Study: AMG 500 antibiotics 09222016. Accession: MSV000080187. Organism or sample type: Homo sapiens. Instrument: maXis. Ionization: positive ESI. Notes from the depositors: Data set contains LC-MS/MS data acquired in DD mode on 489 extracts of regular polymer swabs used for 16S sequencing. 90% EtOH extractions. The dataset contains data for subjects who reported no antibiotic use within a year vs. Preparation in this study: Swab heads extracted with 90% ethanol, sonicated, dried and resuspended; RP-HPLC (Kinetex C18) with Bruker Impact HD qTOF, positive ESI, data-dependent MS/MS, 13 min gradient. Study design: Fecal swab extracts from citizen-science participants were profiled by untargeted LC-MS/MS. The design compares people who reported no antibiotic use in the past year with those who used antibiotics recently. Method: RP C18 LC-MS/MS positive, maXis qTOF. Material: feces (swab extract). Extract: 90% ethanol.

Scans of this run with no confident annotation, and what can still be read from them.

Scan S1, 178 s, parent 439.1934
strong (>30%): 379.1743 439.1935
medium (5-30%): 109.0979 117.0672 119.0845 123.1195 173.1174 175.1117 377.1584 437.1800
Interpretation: Tentative composition C20H32NaO9+.

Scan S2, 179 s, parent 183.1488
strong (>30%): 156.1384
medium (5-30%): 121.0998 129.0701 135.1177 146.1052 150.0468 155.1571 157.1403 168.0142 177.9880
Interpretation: Tentative composition C10H19N2O+.
Peaks:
- m/z 156.1384 C9H18NO+

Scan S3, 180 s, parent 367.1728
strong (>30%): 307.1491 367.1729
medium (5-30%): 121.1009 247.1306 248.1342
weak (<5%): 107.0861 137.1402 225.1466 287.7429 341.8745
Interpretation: Tentative composition C17H28NaO7+.

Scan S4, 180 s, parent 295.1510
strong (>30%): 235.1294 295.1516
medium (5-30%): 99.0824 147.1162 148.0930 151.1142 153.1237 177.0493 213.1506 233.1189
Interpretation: Tentative composition C14H24NaO5+.

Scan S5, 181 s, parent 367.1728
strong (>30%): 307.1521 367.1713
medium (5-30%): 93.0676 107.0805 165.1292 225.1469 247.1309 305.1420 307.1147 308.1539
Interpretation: Tentative composition C17H28NaO7+.
Peaks:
- m/z 367.1713 C17H28NaO7+ (precursor)
- m/z 307.1521 C15H24NaO5+
- m/z 307.1147 C14H20NaO6+
- m/z 247.1309 C13H20NaO3+

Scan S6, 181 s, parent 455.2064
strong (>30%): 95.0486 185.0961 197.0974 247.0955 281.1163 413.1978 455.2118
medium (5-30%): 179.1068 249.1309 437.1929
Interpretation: Fragments with one fitting formula: 95.0486 C6H7O+. No formula scored well. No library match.

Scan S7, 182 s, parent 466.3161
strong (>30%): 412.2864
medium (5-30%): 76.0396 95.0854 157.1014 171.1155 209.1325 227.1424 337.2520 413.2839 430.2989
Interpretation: Tentative composition C26H44NO6+. A better scan would help confirm this.

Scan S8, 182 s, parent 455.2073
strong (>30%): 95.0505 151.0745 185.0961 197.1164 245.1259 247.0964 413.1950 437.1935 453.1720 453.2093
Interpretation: Tentative composition C26H31O7+. A better scan would help confirm this.
